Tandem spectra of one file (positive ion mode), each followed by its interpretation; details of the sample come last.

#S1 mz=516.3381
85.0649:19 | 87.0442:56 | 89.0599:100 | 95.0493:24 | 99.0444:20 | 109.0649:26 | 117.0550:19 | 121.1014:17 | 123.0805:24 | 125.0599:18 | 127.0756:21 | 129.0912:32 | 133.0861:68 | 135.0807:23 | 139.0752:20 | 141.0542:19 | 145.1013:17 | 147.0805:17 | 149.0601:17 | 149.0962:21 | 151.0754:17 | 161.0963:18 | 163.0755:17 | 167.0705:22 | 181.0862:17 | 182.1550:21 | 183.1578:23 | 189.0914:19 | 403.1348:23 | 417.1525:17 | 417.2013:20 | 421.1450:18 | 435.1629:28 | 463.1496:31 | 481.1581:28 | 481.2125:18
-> The ion is C23H50NO11+. A better scan would help confirm this. tR 328 s.
Assigned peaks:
  85.0649 C5H9O+
  87.0442 C4H7O2+
  89.0599 C4H9O2+
  95.0493 C6H7O+
  99.0444 C5H7O2+
  109.0649 C7H9O+
  117.0550 C5H9O3+
  121.1014 C9H13+
  123.0805 C8H11O+
  125.0599 C7H9O2+
  127.0756 C7H11O2+
  129.0912 C7H13O2+
  133.0861 C6H13O3+
  135.0807 C9H11O+
  139.0752 C8H11O2+
  141.0542 C7H9O3+
  145.1013 C11H13+
  147.0805 C10H11O+
  149.0601 C9H9O2+
  149.0962 C10H13O+
  151.0754 C9H11O2+
  161.0963 C11H13O+
  163.0755 C10H11O2+
  167.0705 C9H11O3+
  181.0862 C10H13O3+
  182.1550 C11H20NO+
  189.0914 C12H13O2+

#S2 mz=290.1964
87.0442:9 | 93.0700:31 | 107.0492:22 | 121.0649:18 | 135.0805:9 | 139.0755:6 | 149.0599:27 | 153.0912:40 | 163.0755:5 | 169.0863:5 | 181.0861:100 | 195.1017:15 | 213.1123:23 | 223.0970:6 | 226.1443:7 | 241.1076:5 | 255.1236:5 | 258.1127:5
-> Tentative composition C14H28NO5+. This spectrum alone may not be enough to confirm it. tR 343 s.
Assigned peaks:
  87.0442 C4H7O2+
  93.0700 C7H9+ (loss of C7H19NO5)
  107.0492 C7H7O+ (loss of C7H21NO4)
  121.0649 C8H9O+ (loss of C6H19NO4)
  135.0805 C9H11O+ (loss of C5H17NO4)
  139.0755 C8H11O2+ (loss of C6H17NO3)
  149.0599 C9H9O2+ (loss of C5H19NO3)
  153.0912 C9H13O2+ (loss of C5H15NO3)
  195.1017 C11H15O3+ (loss of C3H13NO2)
  213.1123 C11H17O4+ (loss of C3H11NO)
  226.1443 C12H20NO3+ (loss of C2H8O2)

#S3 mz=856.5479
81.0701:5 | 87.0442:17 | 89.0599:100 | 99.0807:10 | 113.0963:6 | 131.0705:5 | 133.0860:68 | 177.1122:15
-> Tentative composition C38H82NO19+. Class: Organooxygen compounds. tR 352 s.
Assigned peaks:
  81.0701 C6H9+
  87.0442 C4H7O2+
  89.0599 C4H9O2+
  99.0807 C6H11O+
  113.0963 C7H13O+
  131.0705 C6H11O3+
  133.0860 C6H13O3+
  177.1122 C8H17O4+
Ranked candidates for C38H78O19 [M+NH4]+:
  CCC(CO)(COCCOCCOCCOCCOCCOCCOCCOCCO)COCCOCCOCCOCCOCCOCCOCCOCCO (in silico), p=8%
  OCCOCCOCCOCCOCCOCCOCCOCCOCCCCOCCOCCOCCOCCOCCOCCOCCOCCOCCO, p=4%
  other, p=88%

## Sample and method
Source given for the study: Ocean Environmental Samples
Acquired on: Q Exactive
Method: Q Exactive
Setting: ocean, CCE P2107 cruise
Title: 220420 CCEP2107JA EnvMetabOrbi
